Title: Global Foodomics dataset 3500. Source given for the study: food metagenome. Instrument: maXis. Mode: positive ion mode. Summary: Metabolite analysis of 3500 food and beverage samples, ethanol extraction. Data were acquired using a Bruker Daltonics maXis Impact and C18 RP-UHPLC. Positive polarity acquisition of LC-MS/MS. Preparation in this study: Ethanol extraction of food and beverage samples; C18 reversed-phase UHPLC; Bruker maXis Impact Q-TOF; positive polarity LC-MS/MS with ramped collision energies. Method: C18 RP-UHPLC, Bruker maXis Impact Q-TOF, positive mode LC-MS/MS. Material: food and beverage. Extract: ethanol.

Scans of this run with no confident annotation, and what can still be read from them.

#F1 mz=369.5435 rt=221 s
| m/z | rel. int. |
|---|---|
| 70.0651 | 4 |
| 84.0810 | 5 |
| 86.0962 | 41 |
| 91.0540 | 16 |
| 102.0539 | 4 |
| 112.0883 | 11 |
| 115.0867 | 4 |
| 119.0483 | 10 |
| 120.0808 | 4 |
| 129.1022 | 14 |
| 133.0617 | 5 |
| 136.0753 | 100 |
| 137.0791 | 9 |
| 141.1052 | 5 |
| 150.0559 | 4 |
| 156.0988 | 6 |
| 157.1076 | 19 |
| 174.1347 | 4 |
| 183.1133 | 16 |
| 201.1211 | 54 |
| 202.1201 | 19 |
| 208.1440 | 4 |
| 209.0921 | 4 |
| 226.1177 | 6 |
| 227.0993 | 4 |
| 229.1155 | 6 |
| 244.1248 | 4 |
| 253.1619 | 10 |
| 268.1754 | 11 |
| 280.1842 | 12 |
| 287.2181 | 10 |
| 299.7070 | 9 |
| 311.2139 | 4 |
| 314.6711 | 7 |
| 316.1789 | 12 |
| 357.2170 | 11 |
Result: Fragments with one fitting formula: 91.0540 C7H7+, 86.0962 C5H12N+, 84.0810 C5H10N+. Commonly read as 91.0540 (benzyl or tropylium), 86.0962 (leucine or isoleucine immonium), though other structures fit.

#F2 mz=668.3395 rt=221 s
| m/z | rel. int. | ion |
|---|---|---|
| 86.0977 | 11 |  |
| 120.0807 | 11 | C8H10N+ |
| 132.0806 | 10 | C9H10N+ |
| 136.0757 | 19 | C8H10NO+ |
| 143.1171 | 21 |  |
| 148.0612 | 13 |  |
| 159.0909 | 100 |  |
| 160.0938 | 14 |  |
| 187.0848 | 10 | C6H16KN2O2+ |
| 187.1084 | 7 | C8H15N2O3+ |
| 215.1429 | 7 | C15H19O+ |
| 246.1216 | 12 | C8H21KN3O3+ |
| 249.1065 | 30 |  |
| 274.1178 | 13 |  |
| 297.1062 | 18 |  |
| 305.1299 | 6 |  |
| 322.1532 | 14 | C14H25KN3O3+ |
| 337.1495 | 8 |  |
| 346.1561 | 9 | C21H20N3O2+ |
| 346.6572 | 7 |  |
| 350.1497 | 8 |  |
| 355.1743 | 28 |  |
| 356.1774 | 7 |  |
| 373.1830 | 10 | C14H25N6O6+ |
| 393.6903 | 8 |  |
| 394.1918 | 6 |  |
| 402.6931 | 7 |  |
| 407.2273 | 7 |  |
| 465.2074 | 8 | C15H34KN6O8+ |
| 466.1607 | 11 | C19H29KN3O8+ |
| 483.1823 | 12 |  |
| 493.2001 | 15 |  |
| 508.2542 | 7 |  |
| 536.2506 | 8 |  |
| 583.2859 | 9 | C24H44KN6O8+ loss of C4H7NO |
| 583.7854 | 8 |  |
Result: Ion formula probably C28H51KN7O9+. Another ion of the same compound would help confirm this.

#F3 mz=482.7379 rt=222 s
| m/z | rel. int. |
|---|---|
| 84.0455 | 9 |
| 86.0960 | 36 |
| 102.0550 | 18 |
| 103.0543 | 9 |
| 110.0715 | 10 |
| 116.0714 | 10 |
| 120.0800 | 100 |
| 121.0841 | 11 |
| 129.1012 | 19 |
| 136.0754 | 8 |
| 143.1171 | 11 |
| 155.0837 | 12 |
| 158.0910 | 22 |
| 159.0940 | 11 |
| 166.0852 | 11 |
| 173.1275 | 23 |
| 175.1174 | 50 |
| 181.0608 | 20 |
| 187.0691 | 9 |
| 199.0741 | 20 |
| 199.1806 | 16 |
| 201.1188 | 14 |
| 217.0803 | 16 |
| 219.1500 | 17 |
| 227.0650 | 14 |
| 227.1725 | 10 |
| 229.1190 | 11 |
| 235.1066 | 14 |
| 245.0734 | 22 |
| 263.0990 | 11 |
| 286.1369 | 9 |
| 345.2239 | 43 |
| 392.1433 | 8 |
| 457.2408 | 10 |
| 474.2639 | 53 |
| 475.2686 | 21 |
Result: Fragments with one fitting formula: 116.0714 C5H10NO2+, 110.0715 C5H8N3+, 103.0543 C8H7+, 102.0550 C4H8NO2+, 86.0960 C5H12N+. Commonly read as 86.0960 (leucine or isoleucine immonium), though other structures fit.

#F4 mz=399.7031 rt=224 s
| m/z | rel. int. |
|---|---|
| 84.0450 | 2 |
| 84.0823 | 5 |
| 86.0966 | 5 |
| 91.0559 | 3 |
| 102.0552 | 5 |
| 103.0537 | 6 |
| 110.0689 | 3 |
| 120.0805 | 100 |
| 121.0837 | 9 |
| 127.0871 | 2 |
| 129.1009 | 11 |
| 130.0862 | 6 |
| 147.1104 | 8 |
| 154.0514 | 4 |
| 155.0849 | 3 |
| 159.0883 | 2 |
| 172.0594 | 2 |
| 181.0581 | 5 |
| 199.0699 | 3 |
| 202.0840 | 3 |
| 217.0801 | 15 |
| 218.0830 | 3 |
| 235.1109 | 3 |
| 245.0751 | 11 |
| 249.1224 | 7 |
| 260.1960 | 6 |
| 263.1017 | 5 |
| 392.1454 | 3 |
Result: Fragments with one fitting formula: 130.0862 C6H12NO2+, 120.0805 C8H10N+. Commonly read as 120.0805 (phenylalanine immonium), though other structures fit.

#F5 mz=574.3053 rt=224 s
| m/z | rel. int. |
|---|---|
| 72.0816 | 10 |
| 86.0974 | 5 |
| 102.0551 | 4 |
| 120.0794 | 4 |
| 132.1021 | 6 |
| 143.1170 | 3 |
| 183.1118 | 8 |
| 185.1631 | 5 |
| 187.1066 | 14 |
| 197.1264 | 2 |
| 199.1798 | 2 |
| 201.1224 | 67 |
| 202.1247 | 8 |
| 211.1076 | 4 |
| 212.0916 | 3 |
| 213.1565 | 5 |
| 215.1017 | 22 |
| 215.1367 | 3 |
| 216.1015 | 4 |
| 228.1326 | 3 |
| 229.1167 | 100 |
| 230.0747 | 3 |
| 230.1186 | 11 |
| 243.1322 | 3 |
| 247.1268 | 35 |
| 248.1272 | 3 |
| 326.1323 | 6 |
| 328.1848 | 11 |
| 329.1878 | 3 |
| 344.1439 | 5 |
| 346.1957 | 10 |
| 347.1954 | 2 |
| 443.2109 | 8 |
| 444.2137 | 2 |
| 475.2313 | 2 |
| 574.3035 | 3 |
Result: Fragments with one fitting formula: 132.1021 C6H14NO2+, 72.0816 C4H10N+.

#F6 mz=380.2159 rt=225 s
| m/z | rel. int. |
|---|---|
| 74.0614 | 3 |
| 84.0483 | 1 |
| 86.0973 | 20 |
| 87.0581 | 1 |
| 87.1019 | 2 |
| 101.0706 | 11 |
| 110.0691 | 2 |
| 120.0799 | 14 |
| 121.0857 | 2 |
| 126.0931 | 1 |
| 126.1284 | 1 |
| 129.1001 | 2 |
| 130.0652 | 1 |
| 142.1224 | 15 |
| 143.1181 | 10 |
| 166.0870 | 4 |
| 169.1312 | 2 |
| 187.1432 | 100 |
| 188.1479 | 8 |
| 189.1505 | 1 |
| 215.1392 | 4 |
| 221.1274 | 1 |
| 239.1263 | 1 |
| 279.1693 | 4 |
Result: Fragments with one fitting formula: 143.1181 C7H15N2O+, 101.0706 C4H9N2O+, 86.0973 C5H12N+. Commonly read as 86.0973 (leucine or isoleucine immonium), though other structures fit.

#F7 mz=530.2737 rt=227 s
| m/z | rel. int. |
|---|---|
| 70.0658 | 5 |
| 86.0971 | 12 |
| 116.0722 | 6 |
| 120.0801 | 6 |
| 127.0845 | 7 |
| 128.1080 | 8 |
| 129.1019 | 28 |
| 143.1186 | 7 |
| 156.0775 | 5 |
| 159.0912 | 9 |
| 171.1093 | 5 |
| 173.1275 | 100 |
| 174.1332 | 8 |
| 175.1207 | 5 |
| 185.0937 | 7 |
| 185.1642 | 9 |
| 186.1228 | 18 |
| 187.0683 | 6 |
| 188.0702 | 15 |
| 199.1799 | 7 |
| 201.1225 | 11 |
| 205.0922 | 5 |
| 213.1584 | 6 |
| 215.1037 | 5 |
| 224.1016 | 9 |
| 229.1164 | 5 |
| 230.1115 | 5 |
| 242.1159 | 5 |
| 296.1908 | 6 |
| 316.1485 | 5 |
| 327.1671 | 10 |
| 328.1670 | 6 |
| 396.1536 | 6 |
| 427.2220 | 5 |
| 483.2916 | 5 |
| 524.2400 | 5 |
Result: Fragments with one fitting formula: 143.1186 C7H15N2O+, 86.0971 C5H12N+, 70.0658 C4H8N+.

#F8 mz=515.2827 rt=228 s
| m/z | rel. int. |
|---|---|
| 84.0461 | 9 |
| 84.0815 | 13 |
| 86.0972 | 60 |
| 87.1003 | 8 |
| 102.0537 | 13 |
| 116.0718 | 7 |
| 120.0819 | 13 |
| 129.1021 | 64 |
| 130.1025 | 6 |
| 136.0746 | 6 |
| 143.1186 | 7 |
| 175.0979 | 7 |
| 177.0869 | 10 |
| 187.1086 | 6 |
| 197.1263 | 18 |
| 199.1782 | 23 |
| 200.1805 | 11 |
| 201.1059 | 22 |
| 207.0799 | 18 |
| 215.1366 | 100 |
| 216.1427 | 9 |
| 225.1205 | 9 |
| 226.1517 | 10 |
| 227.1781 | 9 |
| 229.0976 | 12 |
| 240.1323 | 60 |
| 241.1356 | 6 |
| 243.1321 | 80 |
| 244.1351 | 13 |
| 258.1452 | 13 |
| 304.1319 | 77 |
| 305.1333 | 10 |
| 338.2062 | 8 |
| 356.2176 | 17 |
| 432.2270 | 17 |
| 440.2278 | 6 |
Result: Fragments with one fitting formula: 143.1186 C7H15N2O+, 86.0972 C5H12N+, 84.0815 C5H10N+. Commonly read as 86.0972 (leucine or isoleucine immonium), though other structures fit.

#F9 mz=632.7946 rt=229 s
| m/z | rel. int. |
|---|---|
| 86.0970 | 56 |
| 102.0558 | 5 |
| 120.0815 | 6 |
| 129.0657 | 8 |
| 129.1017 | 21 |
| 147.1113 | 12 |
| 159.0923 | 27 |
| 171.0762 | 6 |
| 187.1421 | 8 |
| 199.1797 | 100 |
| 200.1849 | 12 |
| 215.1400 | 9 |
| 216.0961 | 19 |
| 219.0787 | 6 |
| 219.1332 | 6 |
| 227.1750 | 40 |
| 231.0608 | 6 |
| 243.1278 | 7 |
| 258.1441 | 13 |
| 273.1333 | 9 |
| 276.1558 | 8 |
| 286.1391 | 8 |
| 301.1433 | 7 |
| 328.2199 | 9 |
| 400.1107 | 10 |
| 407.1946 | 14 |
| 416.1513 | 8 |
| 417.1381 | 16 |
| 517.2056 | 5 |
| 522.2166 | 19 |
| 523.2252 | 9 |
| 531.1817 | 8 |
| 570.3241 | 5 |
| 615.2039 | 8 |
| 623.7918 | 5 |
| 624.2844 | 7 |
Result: Fragments with one fitting formula: 171.0762 C7H11N2O3+, 159.0923 C10H11N2+, 129.0657 C5H9N2O2+, 120.0815 C8H10N+, 102.0558 C4H8NO2+, 86.0970 C5H12N+. Commonly read as 159.0923 (tryptophan immonium), 86.0970 (leucine or isoleucine immonium), though other structures fit.

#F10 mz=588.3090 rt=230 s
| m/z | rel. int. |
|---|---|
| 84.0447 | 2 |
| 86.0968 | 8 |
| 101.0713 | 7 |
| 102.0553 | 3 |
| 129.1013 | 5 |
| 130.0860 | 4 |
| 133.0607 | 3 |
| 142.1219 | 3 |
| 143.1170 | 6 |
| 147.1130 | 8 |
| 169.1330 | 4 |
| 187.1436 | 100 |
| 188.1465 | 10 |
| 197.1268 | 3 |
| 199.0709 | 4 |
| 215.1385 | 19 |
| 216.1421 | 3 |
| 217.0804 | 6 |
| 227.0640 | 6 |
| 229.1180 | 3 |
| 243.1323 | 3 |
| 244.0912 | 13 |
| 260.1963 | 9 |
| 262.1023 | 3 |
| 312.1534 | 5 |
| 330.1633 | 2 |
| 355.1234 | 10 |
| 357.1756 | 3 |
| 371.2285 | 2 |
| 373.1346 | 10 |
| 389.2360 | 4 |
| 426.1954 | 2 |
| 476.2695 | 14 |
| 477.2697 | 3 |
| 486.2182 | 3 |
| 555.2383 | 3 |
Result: Fragments with one fitting formula: 147.1130 C6H15N2O2+, 101.0713 C4H9N2O+, 86.0968 C5H12N+.

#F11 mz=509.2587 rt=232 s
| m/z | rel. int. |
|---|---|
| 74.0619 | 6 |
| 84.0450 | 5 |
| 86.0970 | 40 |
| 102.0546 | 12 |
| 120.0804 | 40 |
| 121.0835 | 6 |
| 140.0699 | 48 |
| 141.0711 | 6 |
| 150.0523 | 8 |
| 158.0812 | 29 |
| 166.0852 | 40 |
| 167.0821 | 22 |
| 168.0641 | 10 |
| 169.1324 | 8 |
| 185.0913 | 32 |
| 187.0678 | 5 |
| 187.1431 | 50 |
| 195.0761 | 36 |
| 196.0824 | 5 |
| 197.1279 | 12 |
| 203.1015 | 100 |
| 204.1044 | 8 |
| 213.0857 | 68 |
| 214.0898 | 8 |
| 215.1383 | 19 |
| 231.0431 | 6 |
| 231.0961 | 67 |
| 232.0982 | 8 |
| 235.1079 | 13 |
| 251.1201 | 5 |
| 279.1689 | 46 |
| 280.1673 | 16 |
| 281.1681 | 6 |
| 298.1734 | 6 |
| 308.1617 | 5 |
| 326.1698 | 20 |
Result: Fragments with one fitting formula: 167.0821 C8H11N2O2+, 158.0812 C7H12NO3+, 120.0804 C8H10N+, 102.0546 C4H8NO2+, 86.0970 C5H12N+, 84.0450 C4H6NO+. Commonly read as 120.0804 (phenylalanine immonium), 86.0970 (leucine or isoleucine immonium), though other structures fit.

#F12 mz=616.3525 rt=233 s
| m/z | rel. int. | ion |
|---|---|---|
| 86.0972 | 16 | C5H12N+ |
| 102.0547 | 2 |  |
| 129.1018 | 6 |  |
| 148.0599 | 5 | C5H10NO4+ |
| 197.1293 | 2 |  |
| 199.1797 | 20 |  |
| 200.1830 | 3 |  |
| 215.1381 | 36 |  |
| 216.1410 | 5 |  |
| 225.1219 | 1 |  |
| 227.1739 | 11 |  |
| 243.1329 | 100 | C9H17N5O3+• |
| 244.1355 | 14 |  |
| 261.1432 | 15 |  |
| 262.1466 | 3 |  |
| 338.2049 | 2 |  |
| 356.2163 | 37 |  |
| 357.2188 | 8 |  |
| 373.2804 | 1 |  |
| 374.2283 | 4 |  |
| 375.2314 | 1 |  |
| 393.9667 | 1 |  |
| 441.3053 | 4 |  |
| 455.9823 | 1 |  |
| 466.3027 | 1 |  |
| 469.3003 | 3 |  |
| 470.2992 | 1 |  |
| 475.9932 | 1 |  |
| 477.9876 | 2 |  |
| 484.3124 | 2 |  |
| 503.2727 | 1 |  |
| 540.0050 | 4 |  |
| 558.0129 | 2 |  |
| 613.3322 | 1 |  |
| 616.3542 | 3 | C28H50N5O10+ precursor |
Result: Ion formula probably C28H50N5O10+.

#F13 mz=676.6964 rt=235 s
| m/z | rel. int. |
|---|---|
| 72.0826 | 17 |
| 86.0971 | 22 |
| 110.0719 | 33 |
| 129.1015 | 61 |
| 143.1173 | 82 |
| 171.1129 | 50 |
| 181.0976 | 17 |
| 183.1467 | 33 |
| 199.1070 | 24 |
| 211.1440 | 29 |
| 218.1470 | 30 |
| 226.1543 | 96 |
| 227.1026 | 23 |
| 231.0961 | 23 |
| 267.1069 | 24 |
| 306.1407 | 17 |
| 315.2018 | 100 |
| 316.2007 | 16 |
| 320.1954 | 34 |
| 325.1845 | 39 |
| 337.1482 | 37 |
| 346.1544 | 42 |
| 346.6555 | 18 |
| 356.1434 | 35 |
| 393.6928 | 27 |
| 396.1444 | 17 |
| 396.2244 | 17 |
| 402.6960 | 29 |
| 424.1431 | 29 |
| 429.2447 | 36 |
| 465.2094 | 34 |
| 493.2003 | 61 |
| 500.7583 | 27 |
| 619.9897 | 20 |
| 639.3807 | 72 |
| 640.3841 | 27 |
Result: Fragments with one fitting formula: 171.1129 C8H15N2O2+, 110.0719 C5H8N3+, 86.0971 C5H12N+. Commonly read as 110.0719 (histidine immonium), 86.0971 (leucine or isoleucine immonium), though other structures fit.

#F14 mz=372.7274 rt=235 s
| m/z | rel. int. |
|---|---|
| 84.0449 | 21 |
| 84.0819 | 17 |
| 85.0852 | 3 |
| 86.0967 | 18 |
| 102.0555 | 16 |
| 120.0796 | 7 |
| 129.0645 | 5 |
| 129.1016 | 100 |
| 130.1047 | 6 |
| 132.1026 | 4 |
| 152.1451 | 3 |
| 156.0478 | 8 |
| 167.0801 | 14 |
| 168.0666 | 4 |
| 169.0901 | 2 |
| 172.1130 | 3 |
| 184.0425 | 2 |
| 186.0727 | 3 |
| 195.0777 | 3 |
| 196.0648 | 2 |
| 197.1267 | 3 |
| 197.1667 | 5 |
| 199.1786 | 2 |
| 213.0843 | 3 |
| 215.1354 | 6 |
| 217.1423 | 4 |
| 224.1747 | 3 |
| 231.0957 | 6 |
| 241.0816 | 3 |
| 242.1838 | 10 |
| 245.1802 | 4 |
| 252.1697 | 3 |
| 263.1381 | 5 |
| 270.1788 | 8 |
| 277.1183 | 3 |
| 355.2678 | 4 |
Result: Fragments with one fitting formula: 102.0555 C4H8NO2+, 86.0967 C5H12N+, 84.0449 C4H6NO+. Commonly read as 86.0967 (leucine or isoleucine immonium), 84.0449 (glutamate or glutamine fragment), though other structures fit.

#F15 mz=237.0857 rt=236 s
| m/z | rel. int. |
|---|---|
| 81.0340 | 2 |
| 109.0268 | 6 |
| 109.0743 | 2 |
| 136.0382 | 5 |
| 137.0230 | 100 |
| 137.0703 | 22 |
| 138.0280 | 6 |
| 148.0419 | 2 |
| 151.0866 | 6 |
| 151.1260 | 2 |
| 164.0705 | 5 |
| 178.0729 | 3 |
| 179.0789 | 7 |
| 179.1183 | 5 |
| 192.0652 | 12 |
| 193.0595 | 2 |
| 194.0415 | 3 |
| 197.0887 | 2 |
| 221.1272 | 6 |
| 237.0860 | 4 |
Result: Neutral losses: CH3NO to 192.0652. Fragments with one fitting formula: 151.0866 C8H11N2O+.

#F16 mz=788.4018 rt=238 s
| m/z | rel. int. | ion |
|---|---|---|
| 86.0972 | 29 | C5H12N+ |
| 189.1226 | 16 |  |
| 201.1228 | 28 |  |
| 215.1387 | 18 | C10H19N2O3+ |
| 225.1211 | 10 |  |
| 229.1170 | 70 | C8H15N5O3+• |
| 230.1214 | 9 |  |
| 231.0967 | 11 | C7H13N5O4+• |
| 243.1329 | 43 | C9H17N5O3+• |
| 259.0915 | 43 | C8H13N5O5+• |
| 300.1547 | 10 | C11H20N6O4+• |
| 314.2073 | 10 | C15H28N3O4+ |
| 342.2010 | 47 |  |
| 343.2055 | 11 |  |
| 354.1667 | 11 |  |
| 358.1599 | 35 | C27H20N+ |
| 359.1619 | 7 |  |
| 372.1763 | 56 |  |
| 373.1801 | 13 |  |
| 443.2478 | 14 | C15H35N6O9+ |
| 447.2062 | 10 | C13H31N6O11+ |
| 469.1933 | 10 |  |
| 471.2435 | 53 |  |
| 472.2448 | 16 |  |
| 485.2595 | 10 |  |
| 487.2023 | 63 |  |
| 488.2070 | 16 |  |
| 572.2908 | 18 |  |
| 582.2776 | 13 |  |
| 600.2859 | 100 | C21H42N7O13+ |
| 601.2878 | 34 |  |
| 602.2942 | 7 |  |
| 685.3776 | 11 | C31H53N6O11+ |
| 713.3683 | 37 |  |
| 714.3775 | 12 |  |
| 788.4025 | 45 | C34H58N7O14+ precursor |
Result: C34H58N7O14+; most likely C34H57N7O14 as [M+H]+. No structure assigned.
